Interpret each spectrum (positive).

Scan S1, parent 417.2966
106.0485	20
107.0854	22	C8H11+
107.9666	8
116.0333	13	C4H6NO3+
119.0846	100	C9H11+
121.1013	10	C9H13+
133.0655	11	C9H9O+
135.0785	13
145.0609	76	C5H9N2O3+
163.0714	15	C5H11N2O4+
237.2215	27	C16H29O+
238.2267	13
266.2484	16	C17H32NO+
381.2805	10
-> Likely formula C21H40N2O6 ([M+H]+, ion C21H41N2O6+). This scan alone may not settle the call. It comes off at 287 s.
Possible structures for C21H40N2O6 [M+H]+ (probability): CCCCCCCCCCCCCC(O)CC(=O)NCC(=O)NC(CO)C(=O)O (in silico) (14%); CC(C)CCCCCCCCCCC(O)CC(=O)NCC(=O)NC(CO)C(=O)O (in silico) (3%); other (83%)

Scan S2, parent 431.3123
97.1016	8	C7H13+
106.0500	54	C3H8NO3+
116.0319	18
121.1009	9	C9H13+
145.0606	100	C5H9N2O3+
146.0633	8
163.0710	19	C5H11N2O4+
163.1489	6
233.2272	13	C17H29+
251.2368	23	C17H31O+
280.2638	29	C18H34NO+
281.2668	9
326.2692	13	C19H36NO3+
395.2921	7
-> [M+H]+ of C22H42N2O6; a weak lead is N-3-hydroxy-13-methyl-hexadecanoyl glycyl-serine, CC(C)CCCCCCCCCCCC(O)CC(=O)NCC(=O)NC(CO)C(=O)O or something close to it. Likely class: Carboxylic acids and derivatives. It comes off at 300 s.
Possible structures for C22H42N2O6 [M+H]+ (probability): N-3-hydroxy-13-methyl-hexadecanoyl glycyl-serine, CC(C)CCCCCCCCCCCC(O)CC(=O)NCC(=O)NC(CO)C(=O)O (64%); CCCCCCCCCCCCCCC(O)CC(=O)NCC(=O)NC(CO)C(=O)O (in silico) (4%); other (32%)

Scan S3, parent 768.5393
376.2597	40	C21H34N3O3+
377.2626	10
394.2717	4
398.2414	100
399.2444	12
-> Tentatively CC(C)(C)C(=O)Nc1cc(NC(=O)C(C)(C)C)cc(NC(=O)C(C)(C)C)c1 (C21H33N3O3, [2M+NH4]+). Another ion of the same compound would help confirm this. It comes off at 265 s.

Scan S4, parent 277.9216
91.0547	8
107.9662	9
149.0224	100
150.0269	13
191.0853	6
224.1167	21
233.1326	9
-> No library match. Ranked ion formulas (unconfirmed): C8H6BrClNO3+, score 0.10. It comes off at 314 s.

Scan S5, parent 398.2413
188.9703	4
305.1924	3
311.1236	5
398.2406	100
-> Composition C21H33N3NaO3+; not identified further. Another ion of the same compound would help confirm this. It comes off at 272 s.

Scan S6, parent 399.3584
133.0644	14	C9H9O+
195.0811	4
223.0746	10
296.2946	100	C19H38NO+
297.2986	26
397.1869	7
-> Likely pendecamaine, CCCCCCCCCCCCCCCC(=O)NCCC[N+](C)(C)CC(=O)[O-] or a close isomer (C23H46N2O3, [M+H]+). Likely class: Carboxylic acids and derivatives. It comes off at 298 s.
Possible structures for C23H46N2O3 [M+H]+ (probability): pendecamaine, CCCCCCCCCCCCCCCC(=O)NCCC[N+](C)(C)CC(=O)[O-] (79%); other (21%)

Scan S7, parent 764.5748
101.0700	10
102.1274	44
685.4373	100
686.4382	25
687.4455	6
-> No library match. No formula scored well. Fragments with one fitting formula: 102.1274 C6H16N+, 101.0700 C4H9N2O+. It comes off at 511 s.

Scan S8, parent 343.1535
105.0330	85	C7H5O+
106.0363	18
163.0752	100	C10H11O2+
164.0748	10
214.1299	5
296.2901	6
341.2060	6
341.2483	6
-> Tentatively Di(propylene glycol) dibenzoate, CC(COCC(C)OC(=O)c1ccccc1)OC(=O)c1ccccc1 (C20H22O5, [M+H]+). Likely class: Benzene and substituted derivatives. It comes off at 310 s.
Possible structures for C20H22O5 [M+H]+ (probability): Di(propylene glycol) dibenzoate, CC(COCC(C)OC(=O)c1ccccc1)OC(=O)c1ccccc1 (60%); 2-(2-benzoyloxypropoxy)propyl benzoate, CC(COC(=O)c1ccccc1)OCC(C)OC(=O)c1ccccc1 (11%); 3-(3-benzoyloxypropoxy)propyl benzoate, O=C(OCCCOCCCOC(=O)c1ccccc1)c1ccccc1 (10%); 2-(1-benzoyloxypropan-2-yloxy)propyl benzoate, CC(COC(=O)c1ccccc1)OC(C)COC(=O)c1ccccc1 (9%); other (10%)

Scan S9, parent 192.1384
91.0543	52	C7H7+
109.0646	10	C7H9O+
119.0498	100	C8H7O+
120.0538	5
192.1378	13	C12H18NO+ (precursor)
-> Composition C12H18NO+; not identified further. Likely class: Benzene and substituted derivatives. This scan alone may not settle the call. It comes off at 234 s.

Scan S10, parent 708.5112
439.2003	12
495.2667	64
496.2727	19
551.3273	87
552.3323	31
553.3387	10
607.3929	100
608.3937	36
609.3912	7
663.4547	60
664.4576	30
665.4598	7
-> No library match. Ranked ion formulas (unconfirmed): C44H71NO4P+, score 0.12. Neutral losses: C2H7N to 663.4547. It comes off at 494 s.

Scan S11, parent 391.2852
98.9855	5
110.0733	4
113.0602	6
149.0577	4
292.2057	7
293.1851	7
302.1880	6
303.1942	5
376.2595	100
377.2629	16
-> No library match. Ranked ion formulas (unconfirmed): C24H39O4+, score 0.38. Fragments with one fitting formula: 113.0602 C6H9O2+. It comes off at 261 s.

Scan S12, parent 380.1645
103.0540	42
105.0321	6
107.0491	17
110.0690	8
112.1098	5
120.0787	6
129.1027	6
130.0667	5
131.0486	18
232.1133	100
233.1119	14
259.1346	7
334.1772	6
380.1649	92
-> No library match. No formula scored well. Fragments with one fitting formula: 129.1027 C6H13N2O+, 107.0491 C7H7O+, 103.0540 C8H7+. It comes off at 239 s.

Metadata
Organism or sample type: Bacteroides thetaiotaomicron
Acquired on: impact HD
This injection: medium: diluted BHI; setting: anaerobic; strain: VPI-5482; time: 48 h; treatment: no compound mix (control); material: bacterial culture; extract: methanol-water (1:1)
Data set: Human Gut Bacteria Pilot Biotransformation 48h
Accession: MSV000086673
